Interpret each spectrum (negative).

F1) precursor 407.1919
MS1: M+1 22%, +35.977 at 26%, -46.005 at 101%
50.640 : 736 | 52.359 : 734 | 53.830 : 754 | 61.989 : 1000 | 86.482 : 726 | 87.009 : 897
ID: Ion formula probably C18H31O10-. A better scan would help confirm this. Much of the strong signal is not assigned to this ion. Retention 28.4 min. CE 30.

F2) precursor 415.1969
59.014 : 1000 (C2H3O2-) | 59.897 : 206 | 80.958 : 262 | 87.009 : 262 (C3H3O3-) | 113.062 : 243 (C6H9O2-) | 226.278 : 222
ID: Composition C20H31O9-; not identified further. A better scan would help confirm this. Estimated probability 0.94. The spectrum may be mixed. Retention 28.4 min. CE 30.

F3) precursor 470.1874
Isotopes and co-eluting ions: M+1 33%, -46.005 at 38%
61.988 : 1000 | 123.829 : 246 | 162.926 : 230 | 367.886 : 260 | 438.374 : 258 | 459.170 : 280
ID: Ranked ion formulas (unconfirmed): C18H32NO13- (28% of fragment height). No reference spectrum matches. Retention 28.4 min. CE 30.

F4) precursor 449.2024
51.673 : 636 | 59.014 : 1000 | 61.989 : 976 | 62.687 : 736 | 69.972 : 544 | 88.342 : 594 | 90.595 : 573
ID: Ion formula probably C20H33O11-. This ion alone may not settle the call. Much of the strong signal is not assigned to this ion. The spectrum may be mixed. Retention 28.4 min. CE 30.

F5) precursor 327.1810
59.014 : 887 (C2H3O2-) | 79.040 : 796 (C2H7O3-) | 87.008 : 1000 (C3H3O3-) | 108.003 : 782 | 113.061 : 746 (C6H9O2-) | 114.967 : 940 | 220.008 : 760
ID: Ion formula probably C17H27O6-. Estimated probability 0.59. The spectrum may be mixed. Retention 28.4 min. CE 30.

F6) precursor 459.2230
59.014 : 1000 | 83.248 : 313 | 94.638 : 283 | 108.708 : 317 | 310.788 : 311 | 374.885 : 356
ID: Ion formula probably C22H35O10-. A better scan would help confirm this. Much of the strong signal is not assigned to this ion. The spectrum may be mixed. Retention 28.4 min. CE 30.

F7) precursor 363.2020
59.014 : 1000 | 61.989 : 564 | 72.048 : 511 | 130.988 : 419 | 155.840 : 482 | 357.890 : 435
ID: Ion formula probably C17H31O8-. A better scan would help confirm this. Much of the strong signal is not assigned to this ion. The spectrum may be mixed. Retention 28.4 min. CE 30.

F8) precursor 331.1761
50.298 : 96 | 59.014 : 1000 (C2H3O2-) | 104.478 : 87 | 112.688 : 82 | 138.357 : 106 | 151.074 : 99 | 244.401 : 122 | 300.642 : 97 | 331.178 : 132 (C16H27O7- (precursor))
ID: Composition C16H27O7-; not identified further. A better scan would help confirm this. Estimated probability 0.96. The spectrum may be mixed. Retention 28.4 min. CE 30.

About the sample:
Species: Caenorhabditis elegans
MS platform: Thermo Orbitrap ID-X Tribrid
Medium: NGM plates with OP50, 51 mM NaCl
Time: day 1 adult
Method: negative mode lipidomics, C18
Genotype: wild type
Material: whole worms (day 1 adults)
Run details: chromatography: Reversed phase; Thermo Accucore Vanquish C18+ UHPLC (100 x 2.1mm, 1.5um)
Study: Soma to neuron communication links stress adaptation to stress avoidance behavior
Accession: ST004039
